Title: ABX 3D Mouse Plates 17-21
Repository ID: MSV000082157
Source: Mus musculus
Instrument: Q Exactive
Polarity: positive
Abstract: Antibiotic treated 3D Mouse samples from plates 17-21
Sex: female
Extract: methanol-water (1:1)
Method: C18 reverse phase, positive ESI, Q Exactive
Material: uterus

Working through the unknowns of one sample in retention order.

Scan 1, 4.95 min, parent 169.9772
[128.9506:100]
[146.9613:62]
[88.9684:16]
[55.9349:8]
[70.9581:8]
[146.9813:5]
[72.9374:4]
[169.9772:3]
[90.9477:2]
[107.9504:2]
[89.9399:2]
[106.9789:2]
Likely inorganic or metal-containing ion.

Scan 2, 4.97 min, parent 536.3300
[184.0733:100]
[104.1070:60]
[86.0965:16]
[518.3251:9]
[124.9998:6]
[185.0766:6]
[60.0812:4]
By mass alone: 104.1070 C5H14NO+, 86.0965 C5H12N+. No formula scored well. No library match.

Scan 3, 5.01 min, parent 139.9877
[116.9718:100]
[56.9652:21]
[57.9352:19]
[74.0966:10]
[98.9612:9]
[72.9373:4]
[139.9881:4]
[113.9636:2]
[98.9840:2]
Likely inorganic or metal-containing ion.

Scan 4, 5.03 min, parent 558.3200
[104.1069:100] <C5H14NO+>
[184.0733:44] <C5H15NO4P+>
[499.2420:36]
[86.0965:24] <C5H12N+>
[146.9818:19]
[547.7990:4]
[108.9511:4]
[119.1534:4]
A weak lead: LPC 20:5;O, C28H48NO8P, [M+H]+. This scan alone may not settle the call.

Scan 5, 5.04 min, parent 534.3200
[184.0732:100] <C5H15NO4P+>
[104.1069:93] <C5H14NO+>
[86.0965:21] <C5H12N+>
[534.3192:9] <C26H49NO8P+ (precursor)>
[124.9997:7] <C2H6O4P+>
[60.0811:6] <C3H10N+>
[105.1105:2]
[185.0768:2]
Likely the lipid PC 18:2 (C26H48NO8P, [M+H]+).

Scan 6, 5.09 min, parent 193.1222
[193.1220:100] <C12H17O2+ (precursor)>
[111.9683:75]
[135.0440:52] <C8H7O2+>
[95.0490:34] <C6H7O+>
[111.0439:34] <C6H7O2+>
[151.1116:31] <C10H15O+>
[133.1012:31] <C10H13+>
[111.9843:30]
[129.9786:27]
[135.0804:22] <C9H11O+>
[70.9581:21]
[91.0541:18] <C7H7+>
[105.0700:18] <C8H9+>
[133.0645:18] <C9H9O+>
Composition C12H17O2+; not identified further.

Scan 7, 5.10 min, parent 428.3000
[368.2793:100] <C21H38NO4+>
[410.2898:35] <C23H40NO5+>
[318.2438:31] <C20H32NO2+>
[283.1211:30]
[265.1104:21]
[74.9967:21]
[276.2330:19] <C18H30NO+>
[263.7640:17]
[243.0912:17]
[107.0864:17] <C8H11+>
[237.0889:16]
[193.7843:15]
Best ion formula, uncertain: C23H42NO6+.

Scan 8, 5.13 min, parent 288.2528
[288.2522:100] <C16H34NO3+ (precursor)>
[116.0705:85] <C5H10NO2+>
[102.0550:32] <C4H8NO2+>
[57.0702:6] <C4H9+>
[159.0811:6]
[159.1163:5]
Tentatively 2-(dodecylamino)-3-hydroxybutanoic acid, CCCCCCCCCCCCNC(C(=O)O)C(C)O or a related isomer (C16H33NO3, [M+H]+).
Possible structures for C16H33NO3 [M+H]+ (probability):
0.57 2-(dodecylamino)-3-hydroxybutanoic acid, CCCCCCCCCCCCNC(C(=O)O)C(C)O
0.43 not listed

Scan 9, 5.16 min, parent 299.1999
[299.1998:100] <C20H27O2+ (precursor)>
[281.1887:32] <C20H25O+>
[271.2053:30] <C19H27O+>
[253.8808:23]
[215.1435:17] <C15H19O+>
[183.1168:16] <C14H15+>
[211.1118:16] <C15H15O+>
[197.8913:15]
[169.1014:15] <C13H13+>
[235.8702:10]
[253.1952:10] <C19H25+>
[143.0852:6] <C11H11+>
[129.0694:6] <C10H9+>
[155.0849:6] <C12H11+>
Tentatively 15-deoxy-PGJ2, CCCCCC=CC=C1C(=O)C=CC1CC=CCCCC(=O)O (C20H28O3, [M+H-H2O]+).
Possible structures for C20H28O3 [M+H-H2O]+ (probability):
0.69 15-deoxy-PGJ2, CCCCCC=CC=C1C(=O)C=CC1CC=CCCCC(=O)O
0.07 15-deoxy-Delta(12,14)-prostaglandin A2, CCCCCC=CC=C1C=CC(=O)C1CC=CCCCC(=O)O
0.05 8-deoxy-J2-IsoP, CCCCCC1C(=O)C=CC1=CC=CCC=CCCCC(=O)O
0.04 CCCCCC1CC=C2C(=O)C=CC2CC=CCCCC(=O)O1
0.15 not listed

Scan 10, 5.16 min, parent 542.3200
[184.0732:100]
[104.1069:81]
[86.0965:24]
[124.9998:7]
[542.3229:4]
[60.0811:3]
By mass alone: 104.1069 C5H14NO+, 86.0965 C5H12N+. Candidate ion formulas, none certain: C26H50NNaO7P+, score 0.12. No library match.

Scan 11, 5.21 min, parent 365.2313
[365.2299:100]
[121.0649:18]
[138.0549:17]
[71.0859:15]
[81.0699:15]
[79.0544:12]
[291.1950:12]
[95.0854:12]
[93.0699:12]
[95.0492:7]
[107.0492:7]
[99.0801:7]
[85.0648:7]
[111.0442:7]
By mass alone: 138.0549 C7H8NO2+, 121.0649 C8H9O+, 111.0442 C6H7O2+, 107.0492 C7H7O+, 95.0854 C7H11+, 95.0492 C6H7O+, 93.0699 C7H9+, 85.0648 C5H9O+, 81.0699 C6H9+, 79.0544 C6H7+, 71.0859 C5H11+. No formula scored well. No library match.

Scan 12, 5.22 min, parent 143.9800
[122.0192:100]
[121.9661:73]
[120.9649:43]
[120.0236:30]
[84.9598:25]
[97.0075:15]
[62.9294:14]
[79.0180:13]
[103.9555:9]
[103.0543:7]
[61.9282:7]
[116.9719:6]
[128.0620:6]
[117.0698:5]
Likely inorganic or metal-containing ion.

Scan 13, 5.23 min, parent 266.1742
[266.1748:100] <C15H24NO3+ (precursor)>
[220.9059:54]
[138.0914:39] <C8H12NO+>
[95.0855:39] <C7H11+>
[81.0700:38] <C6H9+>
[220.1701:35] <C14H22NO+>
[109.0648:32] <C7H9O+>
[184.0973:20] <C9H14NO3+>
[202.8959:20]
[192.9116:6]
[156.1030:5]
[243.0912:5]
[69.0704:5] <C5H9+>
[67.0548:5] <C5H7+>
Composition C15H24NO3+; not identified further.

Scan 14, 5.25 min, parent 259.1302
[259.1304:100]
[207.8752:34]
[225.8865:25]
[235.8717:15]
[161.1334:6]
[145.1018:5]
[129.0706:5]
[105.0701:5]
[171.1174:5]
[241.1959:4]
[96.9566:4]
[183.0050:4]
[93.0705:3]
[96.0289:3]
Best ion formula, uncertain: C14H20NaO3+. This scan alone may not settle the call.

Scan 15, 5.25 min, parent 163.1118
[163.1116:100] <C11H15O+ (precursor)>
[113.9636:28]
[135.1165:22] <C10H15+>
[145.1010:22] <C11H13+>
[93.0699:19] <C7H9+>
[79.0544:17] <C6H7+>
[121.9567:16]
[107.0855:16] <C8H11+>
[119.0855:14] <C9H11+>
[117.0699:13] <C9H9+>
[91.0542:13] <C7H7+>
[100.0243:12]
[140.9724:10]
[107.0490:10] <C7H7O+>
Composition C11H15O+; not identified further.

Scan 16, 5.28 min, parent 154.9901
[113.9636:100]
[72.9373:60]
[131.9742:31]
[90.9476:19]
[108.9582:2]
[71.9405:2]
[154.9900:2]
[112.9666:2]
Likely inorganic or metal-containing ion.

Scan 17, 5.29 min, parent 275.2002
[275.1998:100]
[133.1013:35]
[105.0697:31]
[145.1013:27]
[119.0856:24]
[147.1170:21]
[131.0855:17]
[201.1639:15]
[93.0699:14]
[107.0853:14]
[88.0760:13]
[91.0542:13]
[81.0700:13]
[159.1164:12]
By mass alone: 159.1164 C12H15+, 147.1170 C11H15+, 145.1013 C11H13+, 133.1013 C10H13+, 131.0855 C10H11+, 119.0856 C9H11+, 107.0853 C8H11+, 105.0697 C8H9+, 93.0699 C7H9+, 91.0542 C7H7+, 81.0700 C6H9+. No formula scored well. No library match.

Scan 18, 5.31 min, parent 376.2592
[376.2593:100] <C21H34N3O3+ (precursor)>
[302.1858:16] <C17H24N3O2+>
[57.0703:13] <C4H9+ (*C(C)(C)C)>
[293.1848:8] <C16H25N2O3+>
[209.1285:8] <C11H17N2O2+>
[292.2008:7] <C16H26N3O2+ (*Nc1cc(NC(=O)C(C)(C)C)cc(NC(=O)C(C)(C)C)c1)>
[275.1748:3] <C16H23N2O2+ (*c1cc(NC(=O)C(C)(C)C)cc(NC(=O)C(C)(C)C)c1)>
[218.1283:2] <C12H16N3O+>
[210.1117:2] <C11H16NO3+>
[358.2512:1]
[126.0546:1] <C6H8NO2+>
[219.1127:1] <C12H15N2O2+>
[303.1886:1]
[294.1888:1]
[M+H]+ of C21H33N3O3, probably CC(C)(C)C(=O)Nc1cc(NC(=O)C(C)(C)C)cc(NC(=O)C(C)(C)C)c1. Class: Benzene and substituted derivatives.
Possible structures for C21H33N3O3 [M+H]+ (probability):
0.75 CC(C)(C)C(=O)Nc1cc(NC(=O)C(C)(C)C)cc(NC(=O)C(C)(C)C)c1
0.25 not listed

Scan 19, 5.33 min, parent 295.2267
[151.1118:100] <C10H15O+>
[95.0490:44] <C6H7O+>
[81.0336:38] <C5H5O+>
[69.0702:38] <C5H9+>
[81.0702:37] <C6H9+>
[67.0546:34] <C5H7+>
[277.2154:33] <C18H29O2+>
[93.0698:30] <C7H9+>
[71.0858:29] <C5H11+>
[121.0647:27] <C8H9O+>
[133.1012:24] <C10H13+>
[79.0544:24] <C6H7+>
[95.0854:23] <C7H11+>
[99.0803:22] <C6H11O+>
A weak lead: FA 18:3;O, C18H30O3, [M+H]+.

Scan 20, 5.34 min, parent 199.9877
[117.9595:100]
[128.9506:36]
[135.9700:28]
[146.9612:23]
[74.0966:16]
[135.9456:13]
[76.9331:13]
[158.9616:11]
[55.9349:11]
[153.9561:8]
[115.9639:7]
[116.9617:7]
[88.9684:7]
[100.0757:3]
Likely inorganic or metal-containing ion.

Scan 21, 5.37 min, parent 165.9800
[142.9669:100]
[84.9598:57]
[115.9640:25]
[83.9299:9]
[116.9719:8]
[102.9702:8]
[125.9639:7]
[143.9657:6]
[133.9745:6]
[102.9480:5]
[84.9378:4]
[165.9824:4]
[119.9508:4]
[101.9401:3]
Likely inorganic or metal-containing ion.

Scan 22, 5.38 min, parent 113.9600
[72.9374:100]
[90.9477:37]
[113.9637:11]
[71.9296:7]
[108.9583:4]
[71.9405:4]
Likely inorganic or metal-containing ion.

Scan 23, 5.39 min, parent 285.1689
[193.1221:100] <C12H17O2+>
[81.0336:92] <C5H5O+>
[85.0284:68] <C4H5O2+>
[211.1331:61] <C12H19O3+>
[83.0859:59] <C6H11+>
[233.9007:44]
[285.1696:40] <C15H25O5+ (precursor)>
[95.0492:39] <C6H7O+>
[175.1119:38] <C12H15O+>
[81.0701:37] <C6H9+>
[147.1167:35] <C11H15+>
[105.0697:34] <C8H9+>
[238.8781:33]
[57.0339:33] <C3H5O+>
Ion C15H25O5+, likely [M+H]+ of C15H24O5; structure open.
Possible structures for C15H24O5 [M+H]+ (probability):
0.11 O=C(CCCCCCCc1ccco1)OCC(O)CO (in silico)
0.10 CCC=CCC1C(=O)CCC1CC(=O)OCC(O)CO
0.79 not listed

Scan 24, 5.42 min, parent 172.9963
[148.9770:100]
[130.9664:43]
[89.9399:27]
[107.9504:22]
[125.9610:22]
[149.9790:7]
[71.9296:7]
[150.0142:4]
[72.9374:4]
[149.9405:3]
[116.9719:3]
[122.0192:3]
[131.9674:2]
Likely inorganic or metal-containing ion.

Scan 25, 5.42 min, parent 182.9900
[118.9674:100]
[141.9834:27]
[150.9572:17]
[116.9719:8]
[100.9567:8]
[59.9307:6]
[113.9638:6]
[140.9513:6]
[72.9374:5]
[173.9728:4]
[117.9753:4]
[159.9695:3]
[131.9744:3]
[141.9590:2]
Likely inorganic or metal-containing ion.

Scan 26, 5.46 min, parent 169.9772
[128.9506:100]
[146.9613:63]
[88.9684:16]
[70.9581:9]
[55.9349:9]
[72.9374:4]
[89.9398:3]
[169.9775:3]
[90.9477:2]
Likely inorganic or metal-containing ion.

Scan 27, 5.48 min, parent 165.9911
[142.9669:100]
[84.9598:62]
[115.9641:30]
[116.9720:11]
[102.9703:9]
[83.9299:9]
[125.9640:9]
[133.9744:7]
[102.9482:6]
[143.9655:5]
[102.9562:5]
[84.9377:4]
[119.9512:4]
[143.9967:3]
Likely inorganic or metal-containing ion.

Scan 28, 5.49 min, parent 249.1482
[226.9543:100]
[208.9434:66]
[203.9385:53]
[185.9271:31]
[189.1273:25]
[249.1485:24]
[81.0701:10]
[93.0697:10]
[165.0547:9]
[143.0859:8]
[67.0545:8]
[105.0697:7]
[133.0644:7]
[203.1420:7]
Best ion formula, uncertain: C15H21O3+. Some main peaks are unassigned, so the spectrum may be mixed.

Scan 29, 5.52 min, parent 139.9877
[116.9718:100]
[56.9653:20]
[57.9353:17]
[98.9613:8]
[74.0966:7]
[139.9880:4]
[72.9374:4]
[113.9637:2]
Likely inorganic or metal-containing ion.
